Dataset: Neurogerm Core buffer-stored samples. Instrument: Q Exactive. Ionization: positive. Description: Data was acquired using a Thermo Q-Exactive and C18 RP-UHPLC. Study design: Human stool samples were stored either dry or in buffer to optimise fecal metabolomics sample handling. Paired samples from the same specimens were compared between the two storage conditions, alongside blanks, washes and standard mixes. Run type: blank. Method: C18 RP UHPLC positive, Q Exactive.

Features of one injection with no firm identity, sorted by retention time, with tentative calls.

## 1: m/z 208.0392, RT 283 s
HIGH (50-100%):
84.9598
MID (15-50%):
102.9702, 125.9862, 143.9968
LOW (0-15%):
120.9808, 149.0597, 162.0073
Likely calcium adduct ion: CaC7H10N3O2+.

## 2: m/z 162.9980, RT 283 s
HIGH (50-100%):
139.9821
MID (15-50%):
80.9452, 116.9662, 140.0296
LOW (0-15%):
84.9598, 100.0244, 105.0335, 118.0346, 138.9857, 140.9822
Reads as inorganic or metal-containing ion.

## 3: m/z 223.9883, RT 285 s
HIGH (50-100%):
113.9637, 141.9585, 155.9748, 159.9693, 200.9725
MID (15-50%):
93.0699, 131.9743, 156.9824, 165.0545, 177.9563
Reads as inorganic or metal-containing ion.

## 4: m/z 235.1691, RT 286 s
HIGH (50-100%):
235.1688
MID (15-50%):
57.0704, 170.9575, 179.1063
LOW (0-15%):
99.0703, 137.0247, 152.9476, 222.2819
Ion formula probably C15H23O2+.

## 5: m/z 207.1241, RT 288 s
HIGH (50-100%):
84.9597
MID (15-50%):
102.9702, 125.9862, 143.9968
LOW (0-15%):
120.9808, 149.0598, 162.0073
Ion formula C10H15N4O+; adduct and structure open. A better scan would help confirm this. Much of the strong signal is not assigned to this ion.

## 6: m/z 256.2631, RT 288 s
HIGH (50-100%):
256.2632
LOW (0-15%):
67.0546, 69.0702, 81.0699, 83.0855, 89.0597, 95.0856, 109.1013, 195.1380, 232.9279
Ion formula probably C16H34NO+.

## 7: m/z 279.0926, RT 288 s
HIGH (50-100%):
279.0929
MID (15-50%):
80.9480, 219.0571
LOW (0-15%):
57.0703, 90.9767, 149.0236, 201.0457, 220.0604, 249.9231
Ion formula probably C18H16OP+. A better scan would help confirm this.

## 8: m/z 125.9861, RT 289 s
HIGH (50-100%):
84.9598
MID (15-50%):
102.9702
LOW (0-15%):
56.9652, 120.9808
Likely calcium adduct ion: CaC3H4NO2+.

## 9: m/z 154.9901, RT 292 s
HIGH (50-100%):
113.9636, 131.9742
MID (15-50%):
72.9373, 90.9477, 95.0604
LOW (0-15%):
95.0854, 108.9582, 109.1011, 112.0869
Reads as inorganic or metal-containing ion.

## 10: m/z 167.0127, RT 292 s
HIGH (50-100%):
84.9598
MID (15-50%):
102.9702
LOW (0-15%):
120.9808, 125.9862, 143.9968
Reads as inorganic or metal-containing ion.

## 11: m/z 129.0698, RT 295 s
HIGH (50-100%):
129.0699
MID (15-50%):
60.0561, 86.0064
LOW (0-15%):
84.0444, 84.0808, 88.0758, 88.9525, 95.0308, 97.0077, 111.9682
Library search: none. Formula: undetermined.

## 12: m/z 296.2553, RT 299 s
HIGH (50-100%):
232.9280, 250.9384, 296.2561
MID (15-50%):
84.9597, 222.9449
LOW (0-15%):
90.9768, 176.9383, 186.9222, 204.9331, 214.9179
Reads as inorganic or metal-containing ion.

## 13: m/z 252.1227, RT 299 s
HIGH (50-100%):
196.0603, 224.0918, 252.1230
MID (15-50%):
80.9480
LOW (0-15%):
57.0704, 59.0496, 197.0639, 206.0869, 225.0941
Likely CCOC(=O)c1cc(C(=O)OCC)c(C)nc1C (C13H17NO4, [M+H]+).
Candidates for C13H17NO4 [M+H]+, with the chance of each: CCOC(=O)c1cc(C(=O)OCC)c(C)nc1C (0.74) | not listed (0.26)

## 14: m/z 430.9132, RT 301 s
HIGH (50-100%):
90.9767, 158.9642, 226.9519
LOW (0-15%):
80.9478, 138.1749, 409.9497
Likely salt cluster ion: C6H6O12Na7+.

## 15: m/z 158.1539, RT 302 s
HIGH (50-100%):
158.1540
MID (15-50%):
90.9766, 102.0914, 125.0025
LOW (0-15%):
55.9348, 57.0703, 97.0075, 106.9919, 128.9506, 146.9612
Ion C9H20NO+, likely [M+H]+ of C9H19NO; structure open.

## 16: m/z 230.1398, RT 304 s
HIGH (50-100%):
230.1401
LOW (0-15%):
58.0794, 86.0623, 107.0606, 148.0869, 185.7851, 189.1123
Ion formula probably C12H16N5+. A better scan would help confirm this.

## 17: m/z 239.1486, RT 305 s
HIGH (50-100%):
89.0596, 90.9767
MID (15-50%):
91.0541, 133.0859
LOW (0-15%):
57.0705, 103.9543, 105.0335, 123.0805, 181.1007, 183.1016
Tentatively pentaethylene glycol, OCCOCCOCCOCCOCCO (C10H22O6, [M+H]+). Likely class: Organooxygen compounds.
Candidates for C10H22O6 [M+H]+, with the chance of each: pentaethylene glycol, OCCOCCOCCOCCOCCO (0.52) | not listed (0.48)

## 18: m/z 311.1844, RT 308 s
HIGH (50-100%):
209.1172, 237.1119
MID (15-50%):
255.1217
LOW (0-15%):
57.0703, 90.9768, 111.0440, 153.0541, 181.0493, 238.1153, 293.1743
Ion C17H27O5+, likely [M+H]+ of C17H26O5; structure open.

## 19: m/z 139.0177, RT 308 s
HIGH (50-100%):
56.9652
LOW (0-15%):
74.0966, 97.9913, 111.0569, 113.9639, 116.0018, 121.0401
Reads as inorganic or metal-containing ion.

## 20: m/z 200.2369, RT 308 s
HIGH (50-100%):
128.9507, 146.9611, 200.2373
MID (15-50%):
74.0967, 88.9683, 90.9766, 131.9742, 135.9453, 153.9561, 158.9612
Ion formula probably C13H30N+. This spectrum alone may not be enough to confirm it. Much of the strong signal is not assigned to this ion.

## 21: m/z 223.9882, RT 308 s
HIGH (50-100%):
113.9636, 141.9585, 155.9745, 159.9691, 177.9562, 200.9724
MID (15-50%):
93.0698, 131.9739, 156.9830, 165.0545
Reads as inorganic or metal-containing ion.

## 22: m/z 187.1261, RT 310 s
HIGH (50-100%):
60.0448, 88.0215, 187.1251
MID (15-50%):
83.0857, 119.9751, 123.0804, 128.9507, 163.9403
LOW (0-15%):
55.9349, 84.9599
Ion formula probably C9H19N2S+. This spectrum alone may not be enough to confirm it. Much of the strong signal is not assigned to this ion.

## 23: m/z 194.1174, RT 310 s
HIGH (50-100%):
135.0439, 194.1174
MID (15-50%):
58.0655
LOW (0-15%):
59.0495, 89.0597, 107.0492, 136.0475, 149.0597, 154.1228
Tentatively (4-carboxyphenyl)methyl-trimethylazanium, C[N+](C)(C)Cc1ccc(C(=O)O)cc1 (C11H16NO2, [M]+).
Candidates for C11H16NO2 [M]+, with the chance of each: (4-carboxyphenyl)methyl-trimethylazanium, C[N+](C)(C)Cc1ccc(C(=O)O)cc1 (0.57) | (3-carboxyphenyl)methyl-trimethylazanium, C[N+](C)(C)Cc1cccc(C(=O)O)c1 (0.06) | not listed (0.37)

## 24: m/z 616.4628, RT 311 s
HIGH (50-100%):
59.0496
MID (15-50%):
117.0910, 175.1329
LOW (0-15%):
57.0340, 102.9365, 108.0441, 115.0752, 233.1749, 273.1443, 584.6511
Likely PPG (10), CC(O)COC(C)COC(C)COC(C)COC(C)COC(C)COC(C)COC(C)COC(C)COC(C)CO (C30H62O11, [M+NH4]+). Likely class: Organooxygen compounds.
Candidates for C30H62O11 [M+NH4]+, with the chance of each: PPG (10), CC(O)COC(C)COC(C)COC(C)COC(C)COC(C)COC(C)COC(C)COC(C)COC(C)CO (0.81) | CC(O)COC(C)COC(C)COC(C)COC(C)COCC(C)OCC(C)OCC(C)OCC(C)OCC(C)O (0.06) | not listed (0.13)

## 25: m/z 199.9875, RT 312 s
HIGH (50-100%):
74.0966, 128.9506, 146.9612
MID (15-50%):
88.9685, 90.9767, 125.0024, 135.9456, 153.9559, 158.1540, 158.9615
Likely iron adduct ion: FeC5H8N2O3+.

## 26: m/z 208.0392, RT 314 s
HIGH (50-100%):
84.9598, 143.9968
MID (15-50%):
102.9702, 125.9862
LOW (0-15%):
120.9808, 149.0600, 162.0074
Likely calcium adduct ion: CaC7H10N3O2+.

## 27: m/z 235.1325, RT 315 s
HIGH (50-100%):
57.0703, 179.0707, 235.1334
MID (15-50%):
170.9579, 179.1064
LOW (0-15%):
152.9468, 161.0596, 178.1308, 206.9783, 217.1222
Ion C14H19O3+, likely [M+H]+ of C14H18O3; structure open.

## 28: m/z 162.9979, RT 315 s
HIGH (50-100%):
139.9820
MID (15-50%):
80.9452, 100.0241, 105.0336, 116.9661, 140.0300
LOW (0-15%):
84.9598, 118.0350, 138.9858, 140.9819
Reads as inorganic or metal-containing ion. A better scan would help confirm this.

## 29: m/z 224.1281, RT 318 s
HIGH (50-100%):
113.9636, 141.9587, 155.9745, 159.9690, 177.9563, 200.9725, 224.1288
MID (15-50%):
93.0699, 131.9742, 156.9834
Ion formula probably C12H18NO3+. This spectrum alone may not be enough to confirm it. Much of the strong signal is not assigned to this ion.

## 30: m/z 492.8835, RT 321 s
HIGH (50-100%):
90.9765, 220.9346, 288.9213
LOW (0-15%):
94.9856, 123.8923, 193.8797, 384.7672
Reads as inorganic or metal-containing ion.

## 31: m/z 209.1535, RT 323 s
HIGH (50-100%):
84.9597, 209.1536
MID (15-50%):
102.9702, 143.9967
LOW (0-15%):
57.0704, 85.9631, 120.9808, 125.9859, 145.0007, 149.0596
Ion formula probably C13H21O2+. This spectrum alone may not be enough to confirm it. Much of the strong signal is not assigned to this ion.

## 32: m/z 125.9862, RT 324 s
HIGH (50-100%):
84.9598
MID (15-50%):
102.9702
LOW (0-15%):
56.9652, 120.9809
Likely calcium adduct ion: CaC3H4NO2+.

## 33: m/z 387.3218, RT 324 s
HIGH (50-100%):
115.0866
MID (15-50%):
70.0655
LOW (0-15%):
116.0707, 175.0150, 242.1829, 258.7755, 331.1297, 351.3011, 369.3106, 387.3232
Tentatively 3-hydroxyhexadecanoyl ornithine, CCCCCCCCCCCCCC(O)CC(=O)NC(CCCN)C(=O)O or a related isomer (C21H42N2O4, [M+H]+). Likely class: Carboxylic acids and derivatives.
Candidates for C21H42N2O4 [M+H]+, with the chance of each: 3-hydroxyhexadecanoyl ornithine, CCCCCCCCCCCCCC(O)CC(=O)NC(CCCN)C(=O)O (0.55) | not listed (0.45)

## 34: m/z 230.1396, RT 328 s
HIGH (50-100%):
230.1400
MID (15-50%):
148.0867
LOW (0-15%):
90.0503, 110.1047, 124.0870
Ion C12H16N5+, likely [M+H]+ of C12H15N5; structure open.
